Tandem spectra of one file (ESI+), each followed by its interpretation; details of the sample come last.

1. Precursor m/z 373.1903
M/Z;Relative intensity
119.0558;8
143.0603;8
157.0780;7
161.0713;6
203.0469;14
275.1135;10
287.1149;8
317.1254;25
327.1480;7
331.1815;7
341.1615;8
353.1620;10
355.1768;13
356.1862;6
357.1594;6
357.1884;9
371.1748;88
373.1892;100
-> No confident formula. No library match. Observed at 96 s.

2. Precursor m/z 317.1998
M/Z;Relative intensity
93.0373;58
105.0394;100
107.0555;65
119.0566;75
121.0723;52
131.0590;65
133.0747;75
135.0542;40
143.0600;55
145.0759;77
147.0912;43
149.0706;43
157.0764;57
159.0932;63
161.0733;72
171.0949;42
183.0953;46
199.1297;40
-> No confident formula. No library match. Observed at 98 s.

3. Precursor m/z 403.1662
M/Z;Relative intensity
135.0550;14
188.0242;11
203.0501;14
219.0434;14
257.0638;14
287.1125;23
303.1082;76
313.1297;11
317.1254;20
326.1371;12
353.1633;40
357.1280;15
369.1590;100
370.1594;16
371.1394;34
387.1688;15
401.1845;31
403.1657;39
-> Precursor loses CH4O to 371.1394. No confident formula. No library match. Observed at 100 s.

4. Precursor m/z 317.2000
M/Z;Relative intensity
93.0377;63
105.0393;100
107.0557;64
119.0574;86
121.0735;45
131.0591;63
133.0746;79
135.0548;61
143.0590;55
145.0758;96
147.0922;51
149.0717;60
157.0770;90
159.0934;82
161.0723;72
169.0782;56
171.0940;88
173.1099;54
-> No confident formula. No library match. Observed at 101 s.

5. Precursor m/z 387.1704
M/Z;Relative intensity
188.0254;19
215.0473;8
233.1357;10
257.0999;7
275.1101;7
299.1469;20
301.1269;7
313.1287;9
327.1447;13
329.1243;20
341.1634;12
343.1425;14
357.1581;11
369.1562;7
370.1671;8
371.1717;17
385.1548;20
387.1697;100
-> Ion formula probably C24H23N2O3+. This scan alone may not settle the call. Observed at 102 s.

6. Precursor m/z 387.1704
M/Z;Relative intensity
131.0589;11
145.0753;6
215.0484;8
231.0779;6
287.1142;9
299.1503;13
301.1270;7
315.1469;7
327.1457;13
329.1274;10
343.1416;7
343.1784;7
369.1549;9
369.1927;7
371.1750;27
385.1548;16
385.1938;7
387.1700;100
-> Ion formula probably C24H23N2O3+. This scan alone may not settle the call. Observed at 103 s.

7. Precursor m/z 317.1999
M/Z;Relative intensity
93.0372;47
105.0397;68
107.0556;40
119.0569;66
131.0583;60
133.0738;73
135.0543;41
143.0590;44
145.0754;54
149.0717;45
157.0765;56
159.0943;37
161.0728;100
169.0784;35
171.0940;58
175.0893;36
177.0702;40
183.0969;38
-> No confident formula. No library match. Observed at 104 s.

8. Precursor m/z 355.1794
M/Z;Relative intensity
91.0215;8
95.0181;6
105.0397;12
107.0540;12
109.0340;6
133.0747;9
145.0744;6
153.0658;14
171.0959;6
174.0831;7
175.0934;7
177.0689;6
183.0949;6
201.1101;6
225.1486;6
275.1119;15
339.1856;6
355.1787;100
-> Fragments with one fitting formula: 153.0658 C7H9N2O2+. No confident formula. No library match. Observed at 104 s.

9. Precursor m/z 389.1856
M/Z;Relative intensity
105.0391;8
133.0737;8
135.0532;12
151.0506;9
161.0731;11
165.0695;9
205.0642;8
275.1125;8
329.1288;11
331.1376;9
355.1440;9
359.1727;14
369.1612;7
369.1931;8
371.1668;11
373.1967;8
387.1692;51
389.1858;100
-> No confident formula. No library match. Observed at 106 s.

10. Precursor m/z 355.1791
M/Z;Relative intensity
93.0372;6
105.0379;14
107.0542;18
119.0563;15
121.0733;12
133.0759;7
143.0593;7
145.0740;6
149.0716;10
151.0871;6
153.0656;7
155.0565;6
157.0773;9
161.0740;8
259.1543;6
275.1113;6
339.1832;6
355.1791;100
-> Fragments with one fitting formula: 153.0656 C7H9N2O2+, 151.0871 C8H11N2O+. No confident formula. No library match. Observed at 106 s.

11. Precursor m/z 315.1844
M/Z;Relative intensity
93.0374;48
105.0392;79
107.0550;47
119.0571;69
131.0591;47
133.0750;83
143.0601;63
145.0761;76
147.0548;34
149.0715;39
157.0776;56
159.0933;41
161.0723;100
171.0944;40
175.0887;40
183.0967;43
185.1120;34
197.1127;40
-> No confident formula. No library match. Observed at 107 s.

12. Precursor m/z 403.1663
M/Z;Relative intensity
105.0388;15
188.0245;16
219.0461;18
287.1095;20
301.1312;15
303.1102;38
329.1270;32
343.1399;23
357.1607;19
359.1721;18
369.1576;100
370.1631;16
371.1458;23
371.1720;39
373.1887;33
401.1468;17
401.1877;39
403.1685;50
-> Precursor loses CH2O2 to 357.1607. No confident formula. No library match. Observed at 107 s.

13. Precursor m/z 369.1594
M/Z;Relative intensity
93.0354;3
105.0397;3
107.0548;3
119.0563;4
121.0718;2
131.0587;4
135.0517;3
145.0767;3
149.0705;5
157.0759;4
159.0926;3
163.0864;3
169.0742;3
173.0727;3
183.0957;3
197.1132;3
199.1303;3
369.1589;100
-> Ion formula probably C16H25N4O4S+. (p = 0.59). Observed at 108 s.
Peak assignments: 149.0705: C8H9N2O+; 163.0864: C9H11N2O+; 169.0742: C8H11NO3+•; 183.0957: C9H15N2S+; 369.1589: precursor
Candidates for C16H24N4O4S [M+H]+, with the chance of each: CCNS(=O)(=O)C1CCN(C(=O)c2cccnc2N2CCOCC2)C1, p=0.10; CCS(=O)(=O)N1CCN(C(=O)c2cccnc2N2CCOCC2)CC1, p=0.05; something else, p=0.85

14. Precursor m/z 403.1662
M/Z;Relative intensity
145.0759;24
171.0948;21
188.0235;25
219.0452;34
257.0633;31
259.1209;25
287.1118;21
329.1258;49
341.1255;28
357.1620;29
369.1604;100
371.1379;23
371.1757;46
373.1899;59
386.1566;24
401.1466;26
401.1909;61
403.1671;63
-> No confident formula. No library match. Observed at 109 s.

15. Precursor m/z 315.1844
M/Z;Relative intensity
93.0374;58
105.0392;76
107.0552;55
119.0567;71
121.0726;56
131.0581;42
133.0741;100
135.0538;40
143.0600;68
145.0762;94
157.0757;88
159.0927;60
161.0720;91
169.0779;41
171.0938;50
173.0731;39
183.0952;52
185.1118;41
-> No confident formula. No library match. Observed at 110 s.

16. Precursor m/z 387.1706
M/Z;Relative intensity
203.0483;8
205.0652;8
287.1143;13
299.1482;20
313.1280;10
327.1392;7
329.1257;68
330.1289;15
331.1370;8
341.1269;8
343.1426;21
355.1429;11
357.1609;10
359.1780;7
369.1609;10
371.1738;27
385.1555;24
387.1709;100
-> Ion formula probably C24H23N2O3+. This scan alone may not settle the call. Observed at 110 s.

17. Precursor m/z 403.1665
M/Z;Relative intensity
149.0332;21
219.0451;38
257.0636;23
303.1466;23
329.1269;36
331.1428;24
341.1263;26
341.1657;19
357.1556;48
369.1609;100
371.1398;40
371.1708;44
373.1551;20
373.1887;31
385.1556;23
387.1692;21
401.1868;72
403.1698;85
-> Precursor loses H2O to 385.1556, CH2O to 373.1551, CH4O to 371.1398. No confident formula. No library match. Observed at 111 s.

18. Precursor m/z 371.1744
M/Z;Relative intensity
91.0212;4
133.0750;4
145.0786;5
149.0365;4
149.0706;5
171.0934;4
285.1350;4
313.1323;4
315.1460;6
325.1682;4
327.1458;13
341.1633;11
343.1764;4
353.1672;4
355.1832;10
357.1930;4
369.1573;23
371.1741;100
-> Precursor loses CH2O to 341.1633, CH2O2 to 325.1682. No confident formula. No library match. Observed at 112 s.

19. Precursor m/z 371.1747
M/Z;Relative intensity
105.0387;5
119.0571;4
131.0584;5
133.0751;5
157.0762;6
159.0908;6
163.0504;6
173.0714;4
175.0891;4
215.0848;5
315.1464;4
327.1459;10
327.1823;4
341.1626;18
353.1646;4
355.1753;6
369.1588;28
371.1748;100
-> Precursor loses H2O to 353.1646, CH2O to 341.1626. No confident formula. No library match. Observed at 113 s.

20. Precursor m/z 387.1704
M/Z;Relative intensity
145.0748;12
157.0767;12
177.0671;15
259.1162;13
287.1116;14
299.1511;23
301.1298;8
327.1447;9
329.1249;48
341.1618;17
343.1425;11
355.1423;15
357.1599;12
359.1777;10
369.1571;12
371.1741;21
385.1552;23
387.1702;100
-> Precursor loses CH2O to 357.1599, CH4O to 355.1423. No confident formula. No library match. Observed at 113 s.

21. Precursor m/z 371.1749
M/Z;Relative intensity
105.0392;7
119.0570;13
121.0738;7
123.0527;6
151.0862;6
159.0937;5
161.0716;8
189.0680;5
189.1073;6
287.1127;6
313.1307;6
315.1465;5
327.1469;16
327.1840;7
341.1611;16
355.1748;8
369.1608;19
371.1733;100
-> Precursor loses CO2 to 327.1840. Fragments with one fitting formula: 151.0862 C8H11N2O+. No confident formula. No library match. Observed at 115 s.

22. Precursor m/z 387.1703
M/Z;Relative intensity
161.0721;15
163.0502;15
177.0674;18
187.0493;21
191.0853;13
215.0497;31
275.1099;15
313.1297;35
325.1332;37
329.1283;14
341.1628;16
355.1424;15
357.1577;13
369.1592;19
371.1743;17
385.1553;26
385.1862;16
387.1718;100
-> Precursor loses H2O to 369.1592, CH4O to 355.1424. No confident formula. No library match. Observed at 117 s.

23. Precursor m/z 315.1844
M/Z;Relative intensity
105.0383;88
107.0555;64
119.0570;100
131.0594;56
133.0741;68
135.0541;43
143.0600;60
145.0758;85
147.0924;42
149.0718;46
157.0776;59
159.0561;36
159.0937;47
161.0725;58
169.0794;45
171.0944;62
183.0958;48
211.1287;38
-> No confident formula. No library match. Observed at 117 s.

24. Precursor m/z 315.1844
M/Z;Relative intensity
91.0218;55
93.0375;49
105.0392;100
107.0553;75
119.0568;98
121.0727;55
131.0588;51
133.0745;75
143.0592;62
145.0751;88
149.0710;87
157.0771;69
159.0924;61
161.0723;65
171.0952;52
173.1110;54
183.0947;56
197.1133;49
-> No confident formula. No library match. Observed at 119 s.

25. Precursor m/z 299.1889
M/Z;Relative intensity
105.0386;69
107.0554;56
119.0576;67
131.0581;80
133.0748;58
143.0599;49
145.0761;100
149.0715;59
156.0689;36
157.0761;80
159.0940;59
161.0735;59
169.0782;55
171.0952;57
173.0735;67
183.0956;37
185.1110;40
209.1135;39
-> No confident formula. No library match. Observed at 120 s.

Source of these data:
Source: Sarcophyton glaucum
Acquired on: maXis
Sample metadata: material: soft coral tissue, dried; genotype: clade D; latitude and longitude as deposited: 7.27 N, 134.53 E; extract: dichloromethane-methanol (1:1); method: C18 reverse phase, ESI positive, maXis
Project: Sarcophyton coral samples from Palau
